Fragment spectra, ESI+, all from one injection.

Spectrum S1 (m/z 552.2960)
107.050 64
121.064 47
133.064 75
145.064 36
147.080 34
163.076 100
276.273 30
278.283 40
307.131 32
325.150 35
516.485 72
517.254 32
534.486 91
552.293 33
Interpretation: Ion formula probably C32H42NO7+. This scan alone may not settle the call. RT 636 s.

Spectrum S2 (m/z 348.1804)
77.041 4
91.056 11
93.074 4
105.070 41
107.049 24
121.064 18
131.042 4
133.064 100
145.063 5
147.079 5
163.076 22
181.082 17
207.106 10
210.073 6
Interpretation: C19H26NO5+; most likely C19H22O5 as [M+NH4]+. No structure assigned. RT 661 s.
Structure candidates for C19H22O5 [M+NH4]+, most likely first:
OCC(O)COc1ccc(Cc2ccc(OCC3CO3)cc2)cc1, p=0.13
OCC(O)COc1ccccc1Cc1ccccc1OCC1CO1, p=0.06
OCC(O)COc1ccccc1Cc1ccc(OCC2CO2)cc1, p=0.05
not listed, p=0.76

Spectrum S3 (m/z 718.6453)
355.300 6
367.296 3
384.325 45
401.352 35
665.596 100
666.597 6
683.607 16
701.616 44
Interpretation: Losses from the precursor: NH3 to 701.616, H2O + NH3 to 683.607. C44H84N3O4+; most likely C44H80N2O4 as [M+NH4]+. No structure assigned. RT 657 s.
Structure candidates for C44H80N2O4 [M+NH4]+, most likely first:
CCCCCCC(O)CCCCCCCCCCC(=O)NCc1cccc(CNC(=O)CCCCCCCCCCC(O)CCCCCC)c1, p=0.30
CCCCCCC(O)CCCCCCCCCCC(=O)NCc1ccc(CNC(=O)CCCCCCCCCCC(O)CCCCCC)cc1, p=0.08
not listed, p=0.62

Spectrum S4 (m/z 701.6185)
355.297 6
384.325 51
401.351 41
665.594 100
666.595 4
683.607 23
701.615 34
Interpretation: Losses from the precursor: H2O to 683.607, 2 H2O to 665.594. Tentatively CCCCCCC(O)CCCCCCCCCCC(=O)NCc1cccc(CNC(=O)CCCCCCCCCCC(O)CCCCCC)c1 or a related isomer (C44H80N2O4, [M+H]+). Class: Fatty Acyls. RT 637 s.
Structure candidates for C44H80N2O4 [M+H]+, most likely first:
CCCCCCC(O)CCCCCCCCCCC(=O)NCc1cccc(CNC(=O)CCCCCCCCCCC(O)CCCCCC)c1, p=0.55
CCCCCCC(O)CCCCCCCCCCC(=O)NCc1ccc(CNC(=O)CCCCCCCCCCC(O)CCCCCC)cc1, p=0.05
not listed, p=0.40

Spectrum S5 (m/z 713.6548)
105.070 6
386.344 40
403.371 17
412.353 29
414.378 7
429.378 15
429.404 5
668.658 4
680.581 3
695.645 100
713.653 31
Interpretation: Losses from the precursor: H2O to 695.645. Ion formula probably C46H85N2O3+. RT 644 s.

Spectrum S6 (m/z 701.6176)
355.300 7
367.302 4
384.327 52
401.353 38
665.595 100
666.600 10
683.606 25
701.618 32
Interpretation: Losses from the precursor: H2O to 683.606, 2 H2O to 665.595. Tentatively CCCCCCC(O)CCCCCCCCCCC(=O)NCc1cccc(CNC(=O)CCCCCCCCCCC(O)CCCCCC)c1 or a related isomer (C44H80N2O4, [M+H]+). RT 661 s.
Structure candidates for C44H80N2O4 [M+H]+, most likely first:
CCCCCCC(O)CCCCCCCCCCC(=O)NCc1cccc(CNC(=O)CCCCCCCCCCC(O)CCCCCC)c1, p=0.55
CCCCCCC(O)CCCCCCCCCCC(=O)NCc1ccc(CNC(=O)CCCCCCCCCCC(O)CCCCCC)cc1, p=0.05
not listed, p=0.40

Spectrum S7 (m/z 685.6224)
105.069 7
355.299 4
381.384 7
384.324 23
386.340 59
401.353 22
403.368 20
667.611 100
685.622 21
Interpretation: Losses from the precursor: H2O to 667.611. C44H81N2O3+; most likely C44H80N2O3 as [M+H]+. No structure assigned. Class: Fatty Acyls. RT 658 s.
Structure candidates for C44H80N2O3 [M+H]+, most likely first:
CCCCCCCCCCCCCCCCCC(=O)NCc1cccc(CNC(=O)CCCCCCCCCCC(O)CCCCCC)c1, p=0.23
CCCCCCCCCCCCCCCCCC(=O)NCc1cccc(CNC(=O)CCCCCCCCCCCCCCCCCO)c1 (in silico), p=0.03
not listed, p=0.74

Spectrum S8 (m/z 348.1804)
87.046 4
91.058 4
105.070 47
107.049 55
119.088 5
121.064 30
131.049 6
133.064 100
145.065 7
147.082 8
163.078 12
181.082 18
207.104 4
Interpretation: C19H26NO5+; most likely C19H22O5 as [M+NH4]+. No structure assigned. RT 660 s.
Structure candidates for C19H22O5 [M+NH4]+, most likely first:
OCC(O)COc1ccc(Cc2ccc(OCC3CO3)cc2)cc1, p=0.13
OCC(O)COc1ccccc1Cc1ccccc1OCC1CO1, p=0.06
OCC(O)COc1ccccc1Cc1ccc(OCC2CO2)cc1, p=0.05
not listed, p=0.76

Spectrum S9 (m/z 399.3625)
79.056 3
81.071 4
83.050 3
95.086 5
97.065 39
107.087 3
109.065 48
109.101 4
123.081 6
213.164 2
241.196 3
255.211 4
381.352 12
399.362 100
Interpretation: Losses from the precursor: H2O to 381.352. Tentatively campest-4-en-3-one, CC(C)C(C)CCC(C)C1CCC2C3CCC4=CC(=O)CCC4(C)C3CCC12C (C28H46O, [M+H]+). Class: Steroids and steroid derivatives. RT 636 s.
Structure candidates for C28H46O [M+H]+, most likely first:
campest-4-en-3-one, CC(C)C(C)CCC(C)C1CCC2C3CCC4=CC(=O)CCC4(C)C3CCC12C, p=0.70
CCC(C)CCCC(C)C1CCC2C3CCC4=CC(=O)CCC4(C)C3CCC12C, p=0.03
not listed, p=0.27

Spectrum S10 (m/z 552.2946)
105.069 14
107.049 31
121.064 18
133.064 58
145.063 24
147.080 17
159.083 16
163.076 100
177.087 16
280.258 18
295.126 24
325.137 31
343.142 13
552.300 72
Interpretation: Ion formula probably C32H42NO7+. RT 661 s.

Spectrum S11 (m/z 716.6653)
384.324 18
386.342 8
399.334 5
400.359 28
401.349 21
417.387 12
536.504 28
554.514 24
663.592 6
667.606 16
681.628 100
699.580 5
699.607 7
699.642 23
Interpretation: Losses from the precursor: NH3 to 699.642, H2O + NH3 to 681.628. Ranked ion formulas (unconfirmed): C45H86N3O3+ 0.46. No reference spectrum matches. RT 640 s.

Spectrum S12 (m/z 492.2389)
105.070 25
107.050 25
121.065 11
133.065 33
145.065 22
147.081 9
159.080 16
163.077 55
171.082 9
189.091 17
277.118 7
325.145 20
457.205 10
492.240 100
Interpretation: C29H34NO6+; most likely C29H30O6 as [M+NH4]+. No structure assigned. RT 636 s.
Structure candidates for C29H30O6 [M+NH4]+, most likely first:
c1ccc(OCC2CO2)c(Cc2cccc(Cc3ccccc3OCC3CO3)c2OCC2CO2)c1, p=0.09
CC(c1ccc(OCC2CO2)cc1)(c1ccc(OCC2CO2)cc1)c1ccc(OCC2CO2)cc1, p=0.06
c1cc(OCC2CO2)ccc1Cc1ccc(Cc2ccc(OCC3CO3)cc2)c(OCC2CO2)c1, p=0.04
not listed, p=0.81

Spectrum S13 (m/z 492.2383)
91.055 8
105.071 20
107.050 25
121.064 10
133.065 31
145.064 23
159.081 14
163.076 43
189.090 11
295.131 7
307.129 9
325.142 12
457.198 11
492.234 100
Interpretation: Losses from the precursor: H2O + NH3 to 457.198. C29H34NO6+; most likely C29H30O6 as [M+NH4]+. No structure assigned. RT 659 s.
Structure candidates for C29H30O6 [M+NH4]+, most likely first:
c1ccc(OCC2CO2)c(Cc2cccc(Cc3ccccc3OCC3CO3)c2OCC2CO2)c1, p=0.09
CC(c1ccc(OCC2CO2)cc1)(c1ccc(OCC2CO2)cc1)c1ccc(OCC2CO2)cc1, p=0.06
c1cc(OCC2CO2)ccc1Cc1ccc(Cc2ccc(OCC3CO3)cc2)c(OCC2CO2)c1, p=0.04
not listed, p=0.81

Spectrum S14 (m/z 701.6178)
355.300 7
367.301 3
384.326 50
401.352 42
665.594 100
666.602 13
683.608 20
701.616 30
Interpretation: Losses from the precursor: H2O to 683.608, 2 H2O to 665.594. Tentatively CCCCCCC(O)CCCCCCCCCCC(=O)NCc1cccc(CNC(=O)CCCCCCCCCCC(O)CCCCCC)c1 or a related isomer (C44H80N2O4, [M+H]+). Class: Fatty Acyls. RT 657 s.
Structure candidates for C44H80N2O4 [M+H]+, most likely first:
CCCCCCC(O)CCCCCCCCCCC(=O)NCc1cccc(CNC(=O)CCCCCCCCCCC(O)CCCCCC)c1, p=0.55
CCCCCCC(O)CCCCCCCCCCC(=O)NCc1ccc(CNC(=O)CCCCCCCCCCC(O)CCCCCC)cc1, p=0.05
not listed, p=0.40

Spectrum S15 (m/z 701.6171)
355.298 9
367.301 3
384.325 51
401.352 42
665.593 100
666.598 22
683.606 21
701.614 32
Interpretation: Losses from the precursor: H2O to 683.606, 2 H2O to 665.593. Tentatively CCCCCCC(O)CCCCCCCCCCC(=O)NCc1cccc(CNC(=O)CCCCCCCCCCC(O)CCCCCC)c1 or a related isomer (C44H80N2O4, [M+H]+). Class: Fatty Acyls. RT 658 s.
Structure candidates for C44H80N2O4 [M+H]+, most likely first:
CCCCCCC(O)CCCCCCCCCCC(=O)NCc1cccc(CNC(=O)CCCCCCCCCCC(O)CCCCCC)c1, p=0.55
CCCCCCC(O)CCCCCCCCCCC(=O)NCc1ccc(CNC(=O)CCCCCCCCCCC(O)CCCCCC)cc1, p=0.05
not listed, p=0.40

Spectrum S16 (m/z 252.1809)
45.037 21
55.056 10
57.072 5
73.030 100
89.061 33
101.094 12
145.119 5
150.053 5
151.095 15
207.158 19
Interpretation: Losses from the precursor: CH3NO to 207.158. Ion formula C11H26NO5+; adduct and structure open. This ion alone may not settle the call. Much of the strong signal is not assigned to this ion. RT 641 s.

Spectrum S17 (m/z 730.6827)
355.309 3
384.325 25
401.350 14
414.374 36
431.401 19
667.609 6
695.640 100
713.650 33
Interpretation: Losses from the precursor: NH3 to 713.650, H2O + NH3 to 695.640. No formula scored well. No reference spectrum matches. RT 654 s.

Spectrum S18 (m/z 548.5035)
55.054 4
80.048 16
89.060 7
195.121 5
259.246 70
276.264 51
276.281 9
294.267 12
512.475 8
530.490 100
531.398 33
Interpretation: Losses from the precursor: H2O to 530.490. Tentatively the lipid Cer 35:3;O2 (C35H65NO3, [M+H]+). RT 643 s.

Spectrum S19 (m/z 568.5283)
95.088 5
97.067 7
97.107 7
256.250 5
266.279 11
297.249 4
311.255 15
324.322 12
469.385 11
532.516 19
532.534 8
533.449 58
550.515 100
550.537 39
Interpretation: Likely inorganic or metal-containing ion. RT 645 s.

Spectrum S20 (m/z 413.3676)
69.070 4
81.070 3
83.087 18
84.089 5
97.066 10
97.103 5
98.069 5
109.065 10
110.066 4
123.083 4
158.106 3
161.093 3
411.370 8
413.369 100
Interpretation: Ion formula probably C29H47O+. The selected precursor is its M+2 isotope peak. RT 638 s.

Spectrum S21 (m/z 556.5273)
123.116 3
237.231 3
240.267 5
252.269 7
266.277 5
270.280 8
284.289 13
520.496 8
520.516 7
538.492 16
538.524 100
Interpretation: C34H70NO4+; most likely C34H69NO4 as [M+H]+. No structure assigned. Class: Sphingolipids. RT 648 s.

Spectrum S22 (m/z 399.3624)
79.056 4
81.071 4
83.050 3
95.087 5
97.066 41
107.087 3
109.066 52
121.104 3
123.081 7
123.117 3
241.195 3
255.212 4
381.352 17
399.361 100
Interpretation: Losses from the precursor: H2O to 381.352. Tentatively campest-4-en-3-one, CC(C)C(C)CCC(C)C1CCC2C3CCC4=CC(=O)CCC4(C)C3CCC12C (C28H46O, [M+H]+). Class: Steroids and steroid derivatives. RT 635 s.
Structure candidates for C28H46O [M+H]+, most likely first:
campest-4-en-3-one, CC(C)C(C)CCC(C)C1CCC2C3CCC4=CC(=O)CCC4(C)C3CCC12C, p=0.70
CCC(C)CCCC(C)C1CCC2C3CCC4=CC(=O)CCC4(C)C3CCC12C, p=0.03
not listed, p=0.27

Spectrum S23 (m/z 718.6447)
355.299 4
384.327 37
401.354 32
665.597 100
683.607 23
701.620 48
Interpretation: Losses from the precursor: NH3 to 701.620, H2O + NH3 to 683.607. C44H84N3O4+; most likely C44H80N2O4 as [M+NH4]+. No structure assigned. RT 636 s.
Structure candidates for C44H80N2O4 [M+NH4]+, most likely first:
CCCCCCC(O)CCCCCCCCCCC(=O)NCc1cccc(CNC(=O)CCCCCCCCCCC(O)CCCCCC)c1, p=0.30
CCCCCCC(O)CCCCCCCCCCC(=O)NCc1ccc(CNC(=O)CCCCCCCCCCC(O)CCCCCC)cc1, p=0.08
not listed, p=0.62

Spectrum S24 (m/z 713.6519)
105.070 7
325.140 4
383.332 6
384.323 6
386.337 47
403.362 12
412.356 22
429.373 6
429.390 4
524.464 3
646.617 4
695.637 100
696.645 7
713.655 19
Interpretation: Losses from the precursor: H2O to 695.637. Ion formula probably C46H85N2O3+. RT 643 s.

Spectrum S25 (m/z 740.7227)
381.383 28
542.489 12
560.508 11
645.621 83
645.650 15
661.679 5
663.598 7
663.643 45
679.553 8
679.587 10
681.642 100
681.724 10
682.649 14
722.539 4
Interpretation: Ranked ion formulas (unconfirmed): C50H94NO2+ 0.18. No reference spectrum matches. RT 642 s.

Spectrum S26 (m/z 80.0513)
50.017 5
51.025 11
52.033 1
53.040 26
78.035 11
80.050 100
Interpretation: Losses from the precursor: HCN to 53.040. Ion formula C5H6N+; adduct and structure open. RT 660 s.

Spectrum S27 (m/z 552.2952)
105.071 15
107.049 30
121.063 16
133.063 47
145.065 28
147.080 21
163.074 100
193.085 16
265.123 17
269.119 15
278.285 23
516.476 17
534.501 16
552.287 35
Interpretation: C32H42NO7+; most likely C32H38O7 as [M+NH4]+. No structure assigned. RT 639 s.

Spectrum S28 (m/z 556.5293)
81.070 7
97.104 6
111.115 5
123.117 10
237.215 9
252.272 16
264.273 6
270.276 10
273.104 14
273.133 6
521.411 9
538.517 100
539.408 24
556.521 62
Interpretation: Losses from the precursor: H2O to 538.517. Small ions: 123.117 C9H15+. Ranked ion formulas (unconfirmed): C34H70NO4+ 0.91. Top candidate: [M+H]+ of C34H69NO4. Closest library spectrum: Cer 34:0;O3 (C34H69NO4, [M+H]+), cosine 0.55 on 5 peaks; too weak to name it. RT 645 s.

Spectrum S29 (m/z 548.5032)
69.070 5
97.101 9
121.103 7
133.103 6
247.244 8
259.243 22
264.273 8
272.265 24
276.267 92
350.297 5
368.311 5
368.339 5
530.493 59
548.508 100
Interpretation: Losses from the precursor: H2O to 530.493. C35H66NO3+; most likely C35H65NO3 as [M+H]+. No structure assigned. Class: Sphingolipids. RT 658 s.

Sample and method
Source given for the study: unidentified soil organisms
Instrument: TripleTOF 5600
Study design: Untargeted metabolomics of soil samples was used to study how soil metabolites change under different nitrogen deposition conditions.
Material: soil
Method: positive mode, TripleTOF 5600
Data set: Nitrogen deposition soil samples
Keywords: untargeted soil metabolomics
